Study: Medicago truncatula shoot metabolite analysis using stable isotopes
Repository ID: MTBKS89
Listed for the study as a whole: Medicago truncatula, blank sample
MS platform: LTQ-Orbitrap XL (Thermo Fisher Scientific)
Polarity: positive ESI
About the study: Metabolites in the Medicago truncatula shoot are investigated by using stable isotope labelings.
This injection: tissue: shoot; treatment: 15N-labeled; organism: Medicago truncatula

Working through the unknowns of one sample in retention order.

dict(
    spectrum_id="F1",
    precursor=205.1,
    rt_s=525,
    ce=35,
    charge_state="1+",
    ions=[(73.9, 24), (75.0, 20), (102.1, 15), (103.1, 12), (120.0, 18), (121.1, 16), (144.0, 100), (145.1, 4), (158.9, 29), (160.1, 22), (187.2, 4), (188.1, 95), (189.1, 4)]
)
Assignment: Tentative composition C7H13N2O5+. This spectrum alone may not be enough to confirm it.

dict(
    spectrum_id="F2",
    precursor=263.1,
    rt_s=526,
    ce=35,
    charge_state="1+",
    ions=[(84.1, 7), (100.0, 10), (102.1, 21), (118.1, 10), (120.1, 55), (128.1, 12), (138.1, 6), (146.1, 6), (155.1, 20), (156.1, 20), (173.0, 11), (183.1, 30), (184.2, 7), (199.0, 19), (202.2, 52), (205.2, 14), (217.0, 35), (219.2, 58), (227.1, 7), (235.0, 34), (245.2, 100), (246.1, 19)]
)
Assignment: Tentative composition C10H16FN2O3S+. This spectrum alone may not be enough to confirm it.

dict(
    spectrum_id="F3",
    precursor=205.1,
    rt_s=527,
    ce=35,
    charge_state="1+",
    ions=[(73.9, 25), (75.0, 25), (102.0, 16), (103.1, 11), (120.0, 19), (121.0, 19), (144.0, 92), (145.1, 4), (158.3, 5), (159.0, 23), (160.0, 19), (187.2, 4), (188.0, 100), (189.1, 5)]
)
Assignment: Tentative composition C7H13N2O5+. This spectrum alone may not be enough to confirm it.

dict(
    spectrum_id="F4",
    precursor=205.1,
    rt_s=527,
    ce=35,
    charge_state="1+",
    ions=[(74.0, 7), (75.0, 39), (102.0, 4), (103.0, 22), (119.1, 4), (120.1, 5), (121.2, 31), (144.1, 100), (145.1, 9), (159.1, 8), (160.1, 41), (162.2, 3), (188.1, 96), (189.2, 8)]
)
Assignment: Tentative composition C7H13N2O5+. This spectrum alone may not be enough to confirm it.

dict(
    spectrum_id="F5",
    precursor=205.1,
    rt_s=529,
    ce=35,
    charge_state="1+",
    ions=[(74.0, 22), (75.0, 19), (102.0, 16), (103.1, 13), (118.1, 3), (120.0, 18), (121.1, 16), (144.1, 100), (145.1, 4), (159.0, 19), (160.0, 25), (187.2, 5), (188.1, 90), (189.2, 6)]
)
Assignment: Tentative composition C7H13N2O5+. This spectrum alone may not be enough to confirm it.

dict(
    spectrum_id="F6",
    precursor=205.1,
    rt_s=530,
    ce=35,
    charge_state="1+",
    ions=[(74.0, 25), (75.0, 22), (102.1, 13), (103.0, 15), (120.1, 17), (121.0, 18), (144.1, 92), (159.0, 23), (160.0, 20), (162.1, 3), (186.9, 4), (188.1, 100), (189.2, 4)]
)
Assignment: Tentative composition C7H13N2O5+. This spectrum alone may not be enough to confirm it.

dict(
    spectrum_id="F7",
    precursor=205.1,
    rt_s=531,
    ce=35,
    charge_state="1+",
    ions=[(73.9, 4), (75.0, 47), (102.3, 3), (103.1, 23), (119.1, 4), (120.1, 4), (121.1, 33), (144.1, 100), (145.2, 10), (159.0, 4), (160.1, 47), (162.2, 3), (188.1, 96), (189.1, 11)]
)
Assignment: Tentative composition C7H13N2O5+. This spectrum alone may not be enough to confirm it.

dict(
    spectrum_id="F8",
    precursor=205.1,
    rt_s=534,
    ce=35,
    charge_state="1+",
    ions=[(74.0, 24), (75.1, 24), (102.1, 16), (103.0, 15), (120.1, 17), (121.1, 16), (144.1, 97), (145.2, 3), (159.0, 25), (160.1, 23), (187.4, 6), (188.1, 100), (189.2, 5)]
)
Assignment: Tentative composition C7H13N2O5+. This spectrum alone may not be enough to confirm it.

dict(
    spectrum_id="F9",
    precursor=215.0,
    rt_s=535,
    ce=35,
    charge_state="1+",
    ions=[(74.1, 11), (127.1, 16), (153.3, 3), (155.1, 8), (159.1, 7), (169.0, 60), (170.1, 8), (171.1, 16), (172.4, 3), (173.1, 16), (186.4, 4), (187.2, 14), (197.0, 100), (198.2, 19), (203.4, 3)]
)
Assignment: Tentative composition C6H8NaO7+. This spectrum alone may not be enough to confirm it.

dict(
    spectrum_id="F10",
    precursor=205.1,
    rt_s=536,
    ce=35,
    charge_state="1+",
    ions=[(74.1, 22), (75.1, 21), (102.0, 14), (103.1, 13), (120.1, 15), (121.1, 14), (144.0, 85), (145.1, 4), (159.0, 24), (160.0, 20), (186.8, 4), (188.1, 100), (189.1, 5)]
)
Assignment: Tentative composition C7H13N2O5+. This spectrum alone may not be enough to confirm it.

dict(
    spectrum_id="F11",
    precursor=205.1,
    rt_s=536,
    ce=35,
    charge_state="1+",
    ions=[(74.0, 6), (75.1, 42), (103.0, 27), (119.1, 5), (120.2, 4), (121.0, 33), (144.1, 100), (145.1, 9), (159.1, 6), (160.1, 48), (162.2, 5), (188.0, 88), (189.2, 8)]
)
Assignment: Tentative composition C7H13N2O5+. This spectrum alone may not be enough to confirm it.

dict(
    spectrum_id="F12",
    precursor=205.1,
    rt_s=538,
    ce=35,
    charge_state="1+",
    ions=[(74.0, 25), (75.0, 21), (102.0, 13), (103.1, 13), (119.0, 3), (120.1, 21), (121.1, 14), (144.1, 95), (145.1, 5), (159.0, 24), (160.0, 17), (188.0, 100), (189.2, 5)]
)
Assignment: Tentative composition C7H13N2O5+. This spectrum alone may not be enough to confirm it. Estimated probability 0.74.

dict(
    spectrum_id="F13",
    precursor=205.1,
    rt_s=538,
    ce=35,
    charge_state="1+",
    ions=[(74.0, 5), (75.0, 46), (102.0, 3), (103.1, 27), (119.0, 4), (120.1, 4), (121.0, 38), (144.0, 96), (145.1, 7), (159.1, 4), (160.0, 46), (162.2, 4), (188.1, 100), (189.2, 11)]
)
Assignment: Tentative composition C7H13N2O5+. This spectrum alone may not be enough to confirm it.

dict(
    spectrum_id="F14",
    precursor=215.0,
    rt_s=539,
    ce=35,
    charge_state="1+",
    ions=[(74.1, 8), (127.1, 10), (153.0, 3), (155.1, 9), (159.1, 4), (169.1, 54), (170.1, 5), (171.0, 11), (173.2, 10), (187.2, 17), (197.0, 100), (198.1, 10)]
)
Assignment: Tentative composition C6H8NaO7+. This spectrum alone may not be enough to confirm it.

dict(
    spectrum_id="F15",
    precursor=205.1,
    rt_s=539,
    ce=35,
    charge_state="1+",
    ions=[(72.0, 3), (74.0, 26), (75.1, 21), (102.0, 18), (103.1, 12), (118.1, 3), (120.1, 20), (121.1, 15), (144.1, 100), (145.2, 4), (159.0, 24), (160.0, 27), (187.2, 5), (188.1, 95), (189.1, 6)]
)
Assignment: Tentative composition C7H13N2O5+. This spectrum alone may not be enough to confirm it.

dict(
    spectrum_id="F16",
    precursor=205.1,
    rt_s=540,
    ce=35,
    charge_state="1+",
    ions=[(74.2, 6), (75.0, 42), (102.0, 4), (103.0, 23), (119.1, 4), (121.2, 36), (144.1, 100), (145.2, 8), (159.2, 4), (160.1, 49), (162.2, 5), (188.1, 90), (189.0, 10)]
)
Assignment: Tentative composition C7H13N2O5+. This spectrum alone may not be enough to confirm it. Estimated probability 0.71.

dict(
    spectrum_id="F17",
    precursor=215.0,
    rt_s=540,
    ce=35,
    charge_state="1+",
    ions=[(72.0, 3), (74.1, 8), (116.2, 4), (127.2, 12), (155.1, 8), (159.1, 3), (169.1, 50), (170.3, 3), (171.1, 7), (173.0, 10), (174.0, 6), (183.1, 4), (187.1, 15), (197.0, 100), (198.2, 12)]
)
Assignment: Tentative composition C6H8NaO7+. This spectrum alone may not be enough to confirm it.

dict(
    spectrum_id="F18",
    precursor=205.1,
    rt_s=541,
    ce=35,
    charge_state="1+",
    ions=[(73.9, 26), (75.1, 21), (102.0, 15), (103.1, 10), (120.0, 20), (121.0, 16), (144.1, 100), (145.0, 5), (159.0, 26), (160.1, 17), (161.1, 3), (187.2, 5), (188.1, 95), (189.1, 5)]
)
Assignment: Tentative composition C7H13N2O5+. This spectrum alone may not be enough to confirm it.

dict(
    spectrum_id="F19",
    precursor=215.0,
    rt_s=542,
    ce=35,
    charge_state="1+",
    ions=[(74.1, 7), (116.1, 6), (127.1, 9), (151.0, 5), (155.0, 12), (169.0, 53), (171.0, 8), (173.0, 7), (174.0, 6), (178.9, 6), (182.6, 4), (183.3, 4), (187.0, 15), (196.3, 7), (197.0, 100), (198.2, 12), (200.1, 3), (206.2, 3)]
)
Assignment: Tentative composition C6H8NaO7+. This spectrum alone may not be enough to confirm it.

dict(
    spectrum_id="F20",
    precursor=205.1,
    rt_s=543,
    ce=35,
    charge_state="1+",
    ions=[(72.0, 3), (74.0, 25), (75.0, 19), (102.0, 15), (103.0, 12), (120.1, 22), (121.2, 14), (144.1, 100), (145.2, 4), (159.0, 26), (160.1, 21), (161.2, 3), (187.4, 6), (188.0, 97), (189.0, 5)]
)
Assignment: Tentative composition C7H13N2O5+. This spectrum alone may not be enough to confirm it.

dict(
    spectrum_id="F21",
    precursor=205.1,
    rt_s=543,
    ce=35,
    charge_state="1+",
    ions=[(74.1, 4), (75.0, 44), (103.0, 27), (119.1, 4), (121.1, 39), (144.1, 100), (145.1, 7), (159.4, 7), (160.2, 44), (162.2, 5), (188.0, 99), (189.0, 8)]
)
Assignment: Tentative composition C7H13N2O5+. This spectrum alone may not be enough to confirm it.

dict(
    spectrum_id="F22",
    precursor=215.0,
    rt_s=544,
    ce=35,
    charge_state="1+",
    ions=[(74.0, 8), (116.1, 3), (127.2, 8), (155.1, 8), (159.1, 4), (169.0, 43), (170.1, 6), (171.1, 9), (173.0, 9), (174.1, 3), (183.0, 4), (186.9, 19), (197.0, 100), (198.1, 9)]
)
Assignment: Tentative composition C6H8NaO7+. This spectrum alone may not be enough to confirm it.
